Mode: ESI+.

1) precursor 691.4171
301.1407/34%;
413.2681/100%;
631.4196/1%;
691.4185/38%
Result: Tentative composition C40H60NaO8+. A better scan would help confirm this. (p = 0.88). Retention 203 s.
Annotated peaks: 691.4185 C40H60NaO8+ precursor; 301.1407 C16H22NaO4+

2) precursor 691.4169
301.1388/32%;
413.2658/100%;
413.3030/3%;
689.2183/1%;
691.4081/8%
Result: Tentative composition C40H60NaO8+. A better scan would help confirm this. (p = 0.84). Retention 490 s.

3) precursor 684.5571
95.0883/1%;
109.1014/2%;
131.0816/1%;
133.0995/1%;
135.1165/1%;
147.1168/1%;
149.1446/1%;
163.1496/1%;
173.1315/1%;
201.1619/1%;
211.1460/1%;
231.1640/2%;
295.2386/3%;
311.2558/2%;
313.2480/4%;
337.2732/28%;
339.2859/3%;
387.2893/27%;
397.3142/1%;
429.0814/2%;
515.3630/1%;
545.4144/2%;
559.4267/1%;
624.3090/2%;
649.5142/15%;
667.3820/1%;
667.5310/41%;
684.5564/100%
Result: Ion C43H74NO5+, likely [M+NH4]+ of C43H70O5; structure open. Class: Glycerolipids. A better scan would help confirm this. (p = 0.88). Retention 436 s.
Annotated peaks: 684.5564 C43H74NO5+ precursor; 667.5310 C43H71O5+ (loss of NH3); 387.2893 C25H39O3+; 337.2732 C21H37O3+

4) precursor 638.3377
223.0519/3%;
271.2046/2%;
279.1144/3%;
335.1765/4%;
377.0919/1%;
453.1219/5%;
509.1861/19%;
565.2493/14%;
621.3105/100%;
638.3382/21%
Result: Tentative composition C33H54NO7P2+. (p = 0.59). Retention 274 s.
Ranked candidates for C33H50O7P2 [M+NH4]+: CC(C)(C)c1ccc(OP2OCC3(CO2)COP(=O)(Oc2ccc(C(C)(C)C)cc2C(C)(C)C)OC3)c(C(C)(C)C)c1 (39%); not listed (61%)
Annotated peaks: 638.3382 C33H54NO7P2+ precursor; 621.3105 C33H51O7P2+ (loss of NH3); 565.2493 C29H43O7P2+ (loss of C4H11N); 509.1861 C25H35O7P2+; 453.1219 C21H27O7P2+

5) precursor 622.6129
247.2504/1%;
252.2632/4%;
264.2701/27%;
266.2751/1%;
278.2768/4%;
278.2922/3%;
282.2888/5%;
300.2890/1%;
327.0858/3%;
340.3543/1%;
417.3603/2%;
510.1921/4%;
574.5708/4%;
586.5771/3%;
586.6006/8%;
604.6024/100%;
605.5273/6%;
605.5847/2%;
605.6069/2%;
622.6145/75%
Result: Ion C40H80NO3+, likely [M+H]+ of C40H79NO3; structure open. A better scan would help confirm this. (p = 0.76). Retention 500 s.
Annotated peaks: 622.6145 C40H80NO3+ precursor; 604.6024 C40H78NO2+ (loss of H2O); 264.2701 C18H34N+

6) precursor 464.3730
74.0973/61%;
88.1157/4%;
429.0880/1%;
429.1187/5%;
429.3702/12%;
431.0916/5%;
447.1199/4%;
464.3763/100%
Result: Tentative composition C28H50NO4+. (p = 0.76). Retention 523 s.
Annotated peaks: 464.3763 C28H50NO4+ precursor; 74.0973 C4H12N+

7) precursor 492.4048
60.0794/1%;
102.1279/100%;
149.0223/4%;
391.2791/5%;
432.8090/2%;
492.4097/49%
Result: Tentative composition C30H54NO4+. (p = 0.81). Retention 499 s.

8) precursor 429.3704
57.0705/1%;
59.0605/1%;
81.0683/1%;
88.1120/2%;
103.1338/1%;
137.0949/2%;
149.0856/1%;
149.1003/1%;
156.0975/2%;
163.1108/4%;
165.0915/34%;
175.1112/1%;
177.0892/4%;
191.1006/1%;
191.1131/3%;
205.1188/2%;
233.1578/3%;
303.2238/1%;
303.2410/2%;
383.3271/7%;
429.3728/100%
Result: Ion formula C29H49O2+; adduct and structure open. A better scan would help confirm this. (p = 0.92). Retention 523 s.
Annotated peaks: 429.3728 C29H49O2+ precursor; 165.0915 C10H13O2+; 163.1108 C11H15O+

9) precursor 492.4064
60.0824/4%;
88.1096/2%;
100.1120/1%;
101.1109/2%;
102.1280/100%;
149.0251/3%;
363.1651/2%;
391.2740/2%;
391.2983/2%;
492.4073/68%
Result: Tentative composition C30H54NO4+. (p = 0.81). Retention 217 s.

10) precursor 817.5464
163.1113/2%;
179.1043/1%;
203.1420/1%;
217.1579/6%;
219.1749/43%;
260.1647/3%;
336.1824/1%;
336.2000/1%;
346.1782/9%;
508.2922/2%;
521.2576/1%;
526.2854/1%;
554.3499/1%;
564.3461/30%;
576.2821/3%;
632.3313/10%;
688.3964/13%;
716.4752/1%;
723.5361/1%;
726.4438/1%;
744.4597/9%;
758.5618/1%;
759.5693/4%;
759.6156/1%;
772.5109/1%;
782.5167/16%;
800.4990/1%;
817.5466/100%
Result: Ion C48H73N4O7+, likely [M+NH4]+ of C48H69N3O7; structure open. Class: Benzene and substituted derivatives. (p = 0.74). Retention 318 s.
Ranked candidates for C48H69N3O7 [M+NH4]+: CC(C)(C)c1cc(Cn2c(=O)n(Cc3cc(C(C)(C)C)c(O)c(C(C)(C)C)c3)c(=O)n(C(O)c3cc(C(C)(C)C)c(O)c(C(C)(C)C)c3)c2=O)cc(C(C)(C)C)c1O (in silico) (12%); CC(C)(C)c1cc(Cn2c(=O)n(Cc3cc(C(C)(C)C)c(O)c(C(C)(C)C)c3)c(=O)n(Cc3cc(C(C)(C)C)c(O)c(C(C)(C)CO)c3)c2=O)cc(C(C)(C)C)c1O (in silico) (4%); not listed (84%)
Annotated peaks: 817.5466 C48H73N4O7+ precursor; 744.4597 C44H62N3O7+ (loss of C4H11N); 688.3964 C40H54N3O7+; 632.3313 C36H46N3O7+; 564.3461 C33H46N3O5+; 260.1647 C16H22NO2+; 219.1749 C15H23O+; 217.1579 C15H21O+

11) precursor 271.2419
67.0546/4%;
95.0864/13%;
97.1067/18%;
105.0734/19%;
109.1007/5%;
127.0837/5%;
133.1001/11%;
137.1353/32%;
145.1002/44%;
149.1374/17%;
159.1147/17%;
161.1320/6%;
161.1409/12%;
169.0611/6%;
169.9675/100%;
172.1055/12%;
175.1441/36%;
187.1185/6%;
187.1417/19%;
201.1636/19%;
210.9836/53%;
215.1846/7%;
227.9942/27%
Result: By mass alone: 161.1320 C12H17+, 95.0864 C7H11+. No formula scored well. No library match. Retention 640 s.

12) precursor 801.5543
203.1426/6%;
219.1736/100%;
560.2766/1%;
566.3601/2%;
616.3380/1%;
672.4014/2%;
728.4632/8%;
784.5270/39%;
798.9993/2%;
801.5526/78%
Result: [M+NH4]+ of C48H69N3O6; best candidate, uncertain: Irganox 3114, CC(C)(C)c1cc(Cn2c(=O)n(Cc3cc(C(C)(C)C)c(O)c(C(C)(C)C)c3)c(=O)n(Cc3cc(C(C)(C)C)c(O)c(C(C)(C)C)c3)c2=O)cc(C(C)(C)C)c1O. (p = 0.66). Retention 333 s.
Ranked candidates for C48H69N3O6 [M+NH4]+: Irganox 3114, CC(C)(C)c1cc(Cn2c(=O)n(Cc3cc(C(C)(C)C)c(O)c(C(C)(C)C)c3)c(=O)n(Cc3cc(C(C)(C)C)c(O)c(C(C)(C)C)c3)c2=O)cc(C(C)(C)C)c1O (66%); not listed (34%)
Annotated peaks: 801.5526 C48H73N4O6+ precursor; 784.5270 C48H70N3O6+ (loss of NH3); 728.4632 C44H62N3O6+ (loss of C4H11N); 219.1736 C15H23O+; 203.1426 C14H19O+

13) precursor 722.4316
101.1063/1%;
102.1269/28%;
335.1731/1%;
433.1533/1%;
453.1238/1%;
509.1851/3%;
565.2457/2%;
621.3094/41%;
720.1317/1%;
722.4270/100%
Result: By mass alone: 102.1269 C6H16N+. Candidate ion formulas, none certain: C35H64NO14+ (90% of fragment height). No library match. Retention 278 s.

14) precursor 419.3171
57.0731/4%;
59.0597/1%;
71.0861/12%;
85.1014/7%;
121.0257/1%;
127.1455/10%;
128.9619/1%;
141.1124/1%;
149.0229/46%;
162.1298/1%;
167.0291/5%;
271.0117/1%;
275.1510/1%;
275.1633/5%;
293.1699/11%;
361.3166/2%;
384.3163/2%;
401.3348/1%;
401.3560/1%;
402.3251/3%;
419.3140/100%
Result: Candidate ion formulas, none certain: C26H43O4+ (39% of fragment height). Top candidate: [M+H]+ of C26H42O4. Under C26H43O4+: main product ions: 275.1633 C17H23O3+, 149.0229 C8H5O3+, 85.1014 C6H13+, 71.0861 C5H11+. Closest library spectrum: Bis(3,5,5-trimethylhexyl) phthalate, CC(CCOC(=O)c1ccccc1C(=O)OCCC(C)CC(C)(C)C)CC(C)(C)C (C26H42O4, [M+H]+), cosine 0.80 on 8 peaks; too weak to name it. Retention 258 s.

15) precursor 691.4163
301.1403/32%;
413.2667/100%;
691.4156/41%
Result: Tentative composition C40H60NaO8+. A better scan would help confirm this. (p = 0.89). Retention 521 s.
Annotated peaks: 691.4156 C40H60NaO8+ precursor; 301.1403 C16H22NaO4+

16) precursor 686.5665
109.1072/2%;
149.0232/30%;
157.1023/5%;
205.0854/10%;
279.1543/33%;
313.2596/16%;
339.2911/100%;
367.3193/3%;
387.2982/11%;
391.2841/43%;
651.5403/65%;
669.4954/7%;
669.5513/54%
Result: Tentative composition C43H76NO5+. Class: Glycerolipids. (p = 0.83). Retention 472 s.
Annotated peaks: 391.2841 C24H39O4+; 205.0854 C12H13O3+; 149.0232 C8H5O3+

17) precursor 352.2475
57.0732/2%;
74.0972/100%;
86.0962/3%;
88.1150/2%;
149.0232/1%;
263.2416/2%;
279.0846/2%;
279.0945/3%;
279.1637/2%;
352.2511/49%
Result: Ion formula C20H34NO4+; adduct and structure open. A better scan would help confirm this. (p = 0.91). Retention 520 s.
Annotated peaks: 352.2511 C20H34NO4+ precursor; 74.0972 C4H12N+

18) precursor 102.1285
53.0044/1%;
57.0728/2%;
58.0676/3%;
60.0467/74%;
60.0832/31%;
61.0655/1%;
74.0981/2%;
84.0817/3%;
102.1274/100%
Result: Tentative composition C6H16N+. Retention 507 s.

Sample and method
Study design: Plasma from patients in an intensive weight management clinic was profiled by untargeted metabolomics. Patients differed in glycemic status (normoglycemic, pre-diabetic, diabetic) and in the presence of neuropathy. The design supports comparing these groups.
Run type: pooled QC
Method: reversed-phase LC-MS QTOF positive mode
Project: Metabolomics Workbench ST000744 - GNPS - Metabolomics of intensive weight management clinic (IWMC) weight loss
